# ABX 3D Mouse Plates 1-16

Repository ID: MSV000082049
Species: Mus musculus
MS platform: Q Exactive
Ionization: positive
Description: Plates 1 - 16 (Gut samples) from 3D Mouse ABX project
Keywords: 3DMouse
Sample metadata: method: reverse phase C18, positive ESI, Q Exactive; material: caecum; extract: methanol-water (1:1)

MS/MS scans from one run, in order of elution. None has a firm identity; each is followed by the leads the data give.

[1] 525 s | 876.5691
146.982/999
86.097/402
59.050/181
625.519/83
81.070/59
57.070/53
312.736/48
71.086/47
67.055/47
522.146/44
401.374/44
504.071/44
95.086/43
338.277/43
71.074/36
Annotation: Small ions: 86.097 C5H12N+, 81.070 C6H9+, 59.050 C3H7O+, 57.070 C4H9+.

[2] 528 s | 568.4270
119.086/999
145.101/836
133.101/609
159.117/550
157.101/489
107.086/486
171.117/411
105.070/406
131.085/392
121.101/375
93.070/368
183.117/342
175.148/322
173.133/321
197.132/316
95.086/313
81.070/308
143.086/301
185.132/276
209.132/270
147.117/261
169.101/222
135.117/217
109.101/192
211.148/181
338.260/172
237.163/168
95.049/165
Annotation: Small ions: 171.117 C13H15+, 159.117 C12H15+, 157.101 C12H13+, 145.101 C11H13+, 133.101 C10H13+, 119.086 C9H11+, 107.086 C8H11+, 105.070 C8H9+. Tentative formulas, best first: C36H59NO2P+, score 0.14.

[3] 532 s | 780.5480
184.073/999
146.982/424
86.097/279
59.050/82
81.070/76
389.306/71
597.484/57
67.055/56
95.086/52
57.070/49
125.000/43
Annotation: A weak lead: PC 36:5, C44H78NO8P, [M+H]+.

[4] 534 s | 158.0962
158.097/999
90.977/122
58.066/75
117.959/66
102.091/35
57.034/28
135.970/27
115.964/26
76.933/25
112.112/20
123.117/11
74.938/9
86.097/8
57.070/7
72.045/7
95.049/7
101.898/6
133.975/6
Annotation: Reads as inorganic or metal-containing ion. A better scan would help confirm this.

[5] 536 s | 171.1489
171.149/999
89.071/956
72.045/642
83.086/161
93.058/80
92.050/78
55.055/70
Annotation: C9H19N2O+; most likely C9H18N2O as [M+H]+. No structure assigned.
Structure candidates for C9H18N2O [M+H]+, most likely first: 0.28 3-Cyclohexyl-1,1-dimethylurea, CN(C)C(=O)NC1CCCCC1 | 0.72 something else

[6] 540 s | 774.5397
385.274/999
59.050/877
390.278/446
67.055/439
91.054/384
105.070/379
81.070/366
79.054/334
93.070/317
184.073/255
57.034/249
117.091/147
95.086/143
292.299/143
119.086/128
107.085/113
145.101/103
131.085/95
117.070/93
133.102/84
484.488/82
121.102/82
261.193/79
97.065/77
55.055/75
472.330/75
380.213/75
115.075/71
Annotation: Best ion formula, uncertain: C45H77NO7P+. Likely class: Glycerophospholipids. A better scan would help confirm this.

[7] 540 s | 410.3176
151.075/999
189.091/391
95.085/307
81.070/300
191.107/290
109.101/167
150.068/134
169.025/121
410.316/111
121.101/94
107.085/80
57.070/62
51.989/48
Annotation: Small ions: 121.101 C9H13+, 109.101 C8H13+, 107.085 C8H11+, 95.085 C7H11+, 81.070 C6H9+, 57.070 C4H9+. Tentative formulas, best first: C24H45NO2P+, score 0.55. If right, neutral C24H44NO2P, [M+H]+. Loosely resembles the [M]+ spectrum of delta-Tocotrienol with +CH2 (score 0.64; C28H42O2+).

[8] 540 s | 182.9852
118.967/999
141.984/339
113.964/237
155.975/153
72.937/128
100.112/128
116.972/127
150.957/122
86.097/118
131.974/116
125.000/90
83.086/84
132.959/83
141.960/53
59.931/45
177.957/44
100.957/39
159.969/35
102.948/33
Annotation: Reads as inorganic or metal-containing ion.

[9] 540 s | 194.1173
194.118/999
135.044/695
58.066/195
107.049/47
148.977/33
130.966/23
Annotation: Precursor loses C3H9N to 135.044. [M]+ of C11H16NO2; best candidate, uncertain: (4-carboxyphenyl)methyl-trimethylazanium, C[N+](C)(C)Cc1ccc(C(=O)O)cc1.
Structure candidates for C11H16NO2 [M]+, most likely first: 0.58 (4-carboxyphenyl)methyl-trimethylazanium, C[N+](C)(C)Cc1ccc(C(=O)O)cc1 | 0.06 (3-carboxyphenyl)methyl-trimethylazanium, C[N+](C)(C)Cc1cccc(C(=O)O)c1 | 0.36 something else

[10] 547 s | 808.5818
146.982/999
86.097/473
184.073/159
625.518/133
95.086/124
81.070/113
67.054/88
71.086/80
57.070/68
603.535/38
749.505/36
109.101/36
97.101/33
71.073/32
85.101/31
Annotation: C44H84NNaO8P+; most likely C44H84NO8P as [M+Na]+. No structure assigned. Likely class: Glycerophospholipids.

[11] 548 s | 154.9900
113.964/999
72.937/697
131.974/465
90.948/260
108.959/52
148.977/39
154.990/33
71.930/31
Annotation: Reads as inorganic or metal-containing ion.

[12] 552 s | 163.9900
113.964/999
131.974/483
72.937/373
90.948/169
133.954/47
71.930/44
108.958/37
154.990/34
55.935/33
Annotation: Reads as inorganic or metal-containing ion.

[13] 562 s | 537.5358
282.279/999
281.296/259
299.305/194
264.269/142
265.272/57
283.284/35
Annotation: Best ion formula, uncertain: C34H69N2O2+.
Structure candidates for C34H68N2O2 [M+H]+, most likely first: 0.33 N-[2-(hexadecanoylamino)ethyl]hexadecanamide, CCCCCCCCCCCCCCCC(=O)NCCNC(=O)CCCCCCCCCCCCCCC | 0.04 N-(2-aminoethyl)-N-hexadecanoylhexadecanamide, CCCCCCCCCCCCCCCC(=O)N(CCN)C(=O)CCCCCCCCCCCCCCC | 0.63 something else

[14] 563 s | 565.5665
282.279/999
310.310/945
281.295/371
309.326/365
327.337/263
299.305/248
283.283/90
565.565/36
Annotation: [M+H]+ of C36H72N2O2; probably N-[2-(hexadecanoylamino)ethyl]octadecanamide, CCCCCCCCCCCCCCCCCC(=O)NCCNC(=O)CCCCCCCCCCCCCCC or a near isomer. Likely class: Fatty Acyls.
Structure candidates for C36H72N2O2 [M+H]+, most likely first: 0.73 N-[2-(hexadecanoylamino)ethyl]octadecanamide, CCCCCCCCCCCCCCCCCC(=O)NCCNC(=O)CCCCCCCCCCCCCCC | 0.27 something else

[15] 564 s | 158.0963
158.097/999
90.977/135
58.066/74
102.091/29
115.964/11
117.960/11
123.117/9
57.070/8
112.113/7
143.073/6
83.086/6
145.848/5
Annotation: Best ion formula, uncertain: C11H12N+. The call may need more than this one scan.

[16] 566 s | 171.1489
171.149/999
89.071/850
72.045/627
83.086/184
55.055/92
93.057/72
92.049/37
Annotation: C9H19N2O+; most likely C9H18N2O as [M+H]+. No structure assigned.
Structure candidates for C9H18N2O [M+H]+, most likely first: 0.28 3-Cyclohexyl-1,1-dimethylurea, CN(C)C(=O)NC1CCCCC1 | 0.72 something else

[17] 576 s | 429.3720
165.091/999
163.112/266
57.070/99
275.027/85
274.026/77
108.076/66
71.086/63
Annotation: Best ion formula, uncertain: C29H49O2+. Likely class: Prenol lipids.
Structure candidates, most likely first: 0.20 Cc1c(C)c2c(c(C)c1O)CCC(C)(C=CCC(C)CCCC(C)CCCC(C)C)O2 as [M+H]+ | 0.04 13-hydroxy-alpha-tocopherol, Cc1c(C)c2c(c(C)c1O)CCC(C)(CCCC(C)CCCC(C)CCCC(C)CO)O2 as [M+H-H2O]+ | 0.03 Cc1c(C)c2c(c(C)c1O)CCC(C)(CCCC(C)CCCC(C)CCCC(C)(C)O)O2 as [M+H-H2O]+ | 0.03 Cc1c(C)c2c(c(C)c1O)CCC(C)(CCCC(C)CCCC(C)CCC1CC1C)O2 as [M+H]+ | 0.70 something else

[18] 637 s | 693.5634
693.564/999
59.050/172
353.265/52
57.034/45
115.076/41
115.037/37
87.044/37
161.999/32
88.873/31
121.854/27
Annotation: Small ions: 115.076 C6H11O2+, 87.044 C4H7O2+, 59.050 C3H7O+, 57.034 C3H5O+.

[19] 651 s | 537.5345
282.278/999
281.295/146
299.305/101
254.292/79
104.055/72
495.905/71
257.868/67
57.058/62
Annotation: Tentatively N-[2-(hexadecanoylamino)ethyl]hexadecanamide, CCCCCCCCCCCCCCCC(=O)NCCNC(=O)CCCCCCCCCCCCCCC or a related isomer (C34H68N2O2, [M+H]+). Likely class: Fatty Acyls.
Structure candidates for C34H68N2O2 [M+H]+, most likely first: 0.53 N-[2-(hexadecanoylamino)ethyl]hexadecanamide, CCCCCCCCCCCCCCCC(=O)NCCNC(=O)CCCCCCCCCCCCCCC | 0.04 2-hexyl-N-[2-(2-hexyldecanoylamino)ethyl]decanamide, CCCCCCCCC(CCCCCC)C(=O)NCCNC(=O)C(CCCCCC)CCCCCCCC | 0.43 something else
